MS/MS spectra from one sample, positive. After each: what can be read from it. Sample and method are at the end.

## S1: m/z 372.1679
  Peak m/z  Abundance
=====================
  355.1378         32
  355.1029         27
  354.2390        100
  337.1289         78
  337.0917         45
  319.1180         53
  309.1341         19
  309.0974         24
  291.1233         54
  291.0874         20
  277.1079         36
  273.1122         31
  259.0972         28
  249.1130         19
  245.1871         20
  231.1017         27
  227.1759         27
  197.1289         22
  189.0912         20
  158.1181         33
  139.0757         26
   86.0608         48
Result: Reads as metal adduct ion. (p = 0.59). Eluted at 183 s.

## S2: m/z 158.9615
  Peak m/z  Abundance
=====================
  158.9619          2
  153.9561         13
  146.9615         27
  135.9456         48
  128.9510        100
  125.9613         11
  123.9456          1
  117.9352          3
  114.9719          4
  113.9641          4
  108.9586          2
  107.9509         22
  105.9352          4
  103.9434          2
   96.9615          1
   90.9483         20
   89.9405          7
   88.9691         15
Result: Reads as inorganic or metal-containing ion. (p = 0.80). Eluted at 136 s.

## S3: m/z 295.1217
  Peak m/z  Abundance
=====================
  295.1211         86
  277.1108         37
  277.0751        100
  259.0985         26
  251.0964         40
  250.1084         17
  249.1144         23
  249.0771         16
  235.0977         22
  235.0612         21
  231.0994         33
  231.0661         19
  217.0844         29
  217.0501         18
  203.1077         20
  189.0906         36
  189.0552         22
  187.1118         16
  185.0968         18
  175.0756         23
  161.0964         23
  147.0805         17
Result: No annotation. Eluted at 177 s.

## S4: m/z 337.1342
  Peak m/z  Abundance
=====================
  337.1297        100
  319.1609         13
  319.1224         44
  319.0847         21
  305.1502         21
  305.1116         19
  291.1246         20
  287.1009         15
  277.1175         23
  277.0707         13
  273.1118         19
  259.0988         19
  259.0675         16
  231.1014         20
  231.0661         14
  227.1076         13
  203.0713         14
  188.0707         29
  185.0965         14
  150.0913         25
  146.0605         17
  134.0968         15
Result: Probably not a sample metabolite as such: calcium adduct ion, CaC17H24NO2Na+. (p = 0.57). Eluted at 185 s.

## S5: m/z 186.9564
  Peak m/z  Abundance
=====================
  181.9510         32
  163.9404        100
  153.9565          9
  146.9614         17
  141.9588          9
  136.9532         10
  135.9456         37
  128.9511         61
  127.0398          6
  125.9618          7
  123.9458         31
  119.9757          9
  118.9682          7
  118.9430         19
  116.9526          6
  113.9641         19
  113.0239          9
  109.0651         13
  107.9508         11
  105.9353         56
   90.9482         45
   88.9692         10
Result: Reads as inorganic or metal-containing ion. (p = 0.80). Eluted at 140 s.

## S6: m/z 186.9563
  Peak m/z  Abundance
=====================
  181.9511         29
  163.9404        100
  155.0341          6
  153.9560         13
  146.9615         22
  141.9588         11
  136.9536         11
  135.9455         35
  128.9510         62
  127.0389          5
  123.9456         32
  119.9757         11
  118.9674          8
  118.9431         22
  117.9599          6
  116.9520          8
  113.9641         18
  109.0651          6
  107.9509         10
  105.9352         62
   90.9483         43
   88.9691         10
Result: Reads as inorganic or metal-containing ion. (p = 0.80). Eluted at 127 s.

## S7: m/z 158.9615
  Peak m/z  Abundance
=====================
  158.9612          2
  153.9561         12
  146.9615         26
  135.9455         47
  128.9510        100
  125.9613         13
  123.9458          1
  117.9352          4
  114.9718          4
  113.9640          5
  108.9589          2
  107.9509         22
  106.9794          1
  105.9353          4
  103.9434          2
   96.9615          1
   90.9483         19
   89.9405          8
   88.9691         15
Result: Reads as inorganic or metal-containing ion. (p = 0.80). Eluted at 126 s.

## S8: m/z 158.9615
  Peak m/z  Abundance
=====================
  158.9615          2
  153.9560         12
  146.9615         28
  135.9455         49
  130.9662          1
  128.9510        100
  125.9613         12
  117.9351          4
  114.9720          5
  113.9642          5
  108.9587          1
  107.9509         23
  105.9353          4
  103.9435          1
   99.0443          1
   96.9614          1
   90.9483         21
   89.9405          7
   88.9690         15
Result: Reads as inorganic or metal-containing ion. (p = 0.80). Eluted at 149 s.

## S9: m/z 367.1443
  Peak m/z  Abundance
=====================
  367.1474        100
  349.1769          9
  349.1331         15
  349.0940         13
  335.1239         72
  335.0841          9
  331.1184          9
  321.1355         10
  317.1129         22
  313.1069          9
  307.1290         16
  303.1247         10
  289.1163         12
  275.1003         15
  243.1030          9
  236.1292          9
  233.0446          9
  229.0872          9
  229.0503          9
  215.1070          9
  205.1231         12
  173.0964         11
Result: Tentative composition C21H20FN2O3+. A better scan would help confirm this. Eluted at 183 s.

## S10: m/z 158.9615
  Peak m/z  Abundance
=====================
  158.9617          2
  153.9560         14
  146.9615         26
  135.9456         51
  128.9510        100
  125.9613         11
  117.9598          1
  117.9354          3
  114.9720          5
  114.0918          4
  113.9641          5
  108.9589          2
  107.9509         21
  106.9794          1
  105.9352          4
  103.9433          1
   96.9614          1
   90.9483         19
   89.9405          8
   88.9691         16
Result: Reads as inorganic or metal-containing ion. (p = 0.80). Eluted at 144 s.

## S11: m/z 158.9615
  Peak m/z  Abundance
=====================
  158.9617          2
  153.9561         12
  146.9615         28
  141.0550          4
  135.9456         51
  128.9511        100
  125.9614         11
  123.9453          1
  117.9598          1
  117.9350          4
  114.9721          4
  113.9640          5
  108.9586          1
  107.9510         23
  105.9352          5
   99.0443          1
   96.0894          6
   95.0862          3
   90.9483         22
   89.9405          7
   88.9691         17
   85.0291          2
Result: Reads as inorganic or metal-containing ion. (p = 0.80). Eluted at 162 s.

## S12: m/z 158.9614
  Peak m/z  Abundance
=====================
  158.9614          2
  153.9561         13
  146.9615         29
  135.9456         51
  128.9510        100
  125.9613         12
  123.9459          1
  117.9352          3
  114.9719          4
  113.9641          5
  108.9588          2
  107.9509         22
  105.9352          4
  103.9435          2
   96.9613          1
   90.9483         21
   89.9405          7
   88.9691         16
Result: Reads as inorganic or metal-containing ion. (p = 0.80). Eluted at 131 s.

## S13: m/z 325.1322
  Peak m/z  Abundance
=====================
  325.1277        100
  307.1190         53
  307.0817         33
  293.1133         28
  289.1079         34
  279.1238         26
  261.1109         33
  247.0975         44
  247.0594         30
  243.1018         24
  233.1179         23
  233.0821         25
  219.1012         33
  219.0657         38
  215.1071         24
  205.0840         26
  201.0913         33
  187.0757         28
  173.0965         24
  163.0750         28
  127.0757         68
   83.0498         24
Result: Probably not a sample metabolite as such: calcium adduct ion, CaC13H26O5Na+. (p = 0.60). Eluted at 185 s.

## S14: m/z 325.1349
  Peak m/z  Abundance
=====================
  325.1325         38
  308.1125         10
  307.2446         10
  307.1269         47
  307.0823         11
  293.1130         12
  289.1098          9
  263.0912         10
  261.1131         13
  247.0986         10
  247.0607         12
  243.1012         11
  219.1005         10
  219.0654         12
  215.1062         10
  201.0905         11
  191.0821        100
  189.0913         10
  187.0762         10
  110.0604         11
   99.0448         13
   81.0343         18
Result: Probably not a sample metabolite as such: calcium adduct ion, CaC10H27N3O4S+. (p = 0.59). Eluted at 181 s.

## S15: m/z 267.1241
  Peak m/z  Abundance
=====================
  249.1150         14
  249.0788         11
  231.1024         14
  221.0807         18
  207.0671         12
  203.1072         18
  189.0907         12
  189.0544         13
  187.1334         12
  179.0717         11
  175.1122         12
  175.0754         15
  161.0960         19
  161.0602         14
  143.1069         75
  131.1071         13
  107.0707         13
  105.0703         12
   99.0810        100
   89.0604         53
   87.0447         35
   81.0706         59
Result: Precursor loses H2O to 249.1150. Tentative composition C14H19O5+. A better scan would help confirm this. (p = 0.68). Eluted at 181 s.

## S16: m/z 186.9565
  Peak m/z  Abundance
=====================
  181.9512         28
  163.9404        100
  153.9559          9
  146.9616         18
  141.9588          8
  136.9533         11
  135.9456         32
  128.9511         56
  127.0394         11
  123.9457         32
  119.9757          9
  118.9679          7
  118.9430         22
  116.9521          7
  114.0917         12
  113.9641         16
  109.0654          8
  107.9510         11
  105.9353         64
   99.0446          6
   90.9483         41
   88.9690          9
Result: Reads as inorganic or metal-containing ion. (p = 0.80). Eluted at 132 s.

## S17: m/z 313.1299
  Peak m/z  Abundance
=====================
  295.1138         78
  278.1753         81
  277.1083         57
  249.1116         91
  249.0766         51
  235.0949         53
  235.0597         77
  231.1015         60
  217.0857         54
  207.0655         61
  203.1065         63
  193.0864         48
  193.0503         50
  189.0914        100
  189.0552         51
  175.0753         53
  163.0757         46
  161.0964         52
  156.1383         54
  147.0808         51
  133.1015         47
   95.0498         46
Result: Probably not a sample metabolite as such: calcium adduct ion, CaC12H26O5Na+. (p = 0.56). Eluted at 183 s.

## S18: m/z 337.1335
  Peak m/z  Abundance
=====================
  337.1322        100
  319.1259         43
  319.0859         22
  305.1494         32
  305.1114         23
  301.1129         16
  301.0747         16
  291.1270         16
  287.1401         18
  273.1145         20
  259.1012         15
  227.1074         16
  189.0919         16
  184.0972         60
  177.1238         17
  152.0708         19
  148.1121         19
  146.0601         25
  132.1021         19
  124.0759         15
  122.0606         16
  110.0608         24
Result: Precursor loses 2 H2O to 301.1129. By mass alone: 148.1121 C10H14N+, 122.0606 C7H8NO+, 110.0608 C6H8NO+. Eluted at 178 s.

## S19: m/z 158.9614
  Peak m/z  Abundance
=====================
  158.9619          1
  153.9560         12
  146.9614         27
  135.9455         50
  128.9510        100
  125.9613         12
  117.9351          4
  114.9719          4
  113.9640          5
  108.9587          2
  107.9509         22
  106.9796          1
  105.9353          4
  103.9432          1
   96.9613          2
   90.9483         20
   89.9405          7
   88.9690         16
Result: Reads as inorganic or metal-containing ion. (p = 0.80). Eluted at 121 s.

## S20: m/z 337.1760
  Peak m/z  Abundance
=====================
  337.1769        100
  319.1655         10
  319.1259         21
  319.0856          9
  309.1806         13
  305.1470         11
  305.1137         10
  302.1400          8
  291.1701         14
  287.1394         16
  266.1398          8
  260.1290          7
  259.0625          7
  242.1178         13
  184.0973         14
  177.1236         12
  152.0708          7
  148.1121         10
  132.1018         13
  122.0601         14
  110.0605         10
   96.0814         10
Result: Precursor loses H2O to 319.1655, H2O + NH3 to 302.1400. Fragments: 291.1701 C16H23N2O3+, 287.1394 C16H19N2O3+, 184.0973 C9H14NO3+, 122.0601 C7H8NO+. Tentative composition C17H25N2O5+. (p = 0.60). Eluted at 177 s.

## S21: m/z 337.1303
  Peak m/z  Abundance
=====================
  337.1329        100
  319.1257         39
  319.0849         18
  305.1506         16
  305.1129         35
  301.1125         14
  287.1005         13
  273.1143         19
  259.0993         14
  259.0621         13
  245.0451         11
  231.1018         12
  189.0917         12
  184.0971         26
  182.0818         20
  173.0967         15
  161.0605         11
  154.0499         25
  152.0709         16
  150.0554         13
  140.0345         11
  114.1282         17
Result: Precursor loses CH2O2 + H2O to 273.1143. By mass alone: 140.0345 C6H6NO3+, 114.1282 C7H16N+. Eluted at 181 s.

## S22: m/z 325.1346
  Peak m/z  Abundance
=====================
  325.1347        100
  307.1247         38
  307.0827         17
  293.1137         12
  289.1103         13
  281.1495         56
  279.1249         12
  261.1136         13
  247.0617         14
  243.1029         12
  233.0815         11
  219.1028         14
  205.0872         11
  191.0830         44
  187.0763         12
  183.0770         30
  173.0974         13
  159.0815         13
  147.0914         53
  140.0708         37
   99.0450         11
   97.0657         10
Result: Precursor loses H2O to 307.1247. By mass alone: 147.0914 C9H11N2+, 99.0450 C5H7O2+, 97.0657 C6H9O+. Eluted at 173 s.

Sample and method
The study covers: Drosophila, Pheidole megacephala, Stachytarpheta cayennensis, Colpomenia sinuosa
Instrument: Q Exactive
Method: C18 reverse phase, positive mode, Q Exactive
Material: seawater dissolved organic matter
Latitude and longitude as deposited: 21.62 N, 158.02 W
Extract: methanol (100%)
Dataset: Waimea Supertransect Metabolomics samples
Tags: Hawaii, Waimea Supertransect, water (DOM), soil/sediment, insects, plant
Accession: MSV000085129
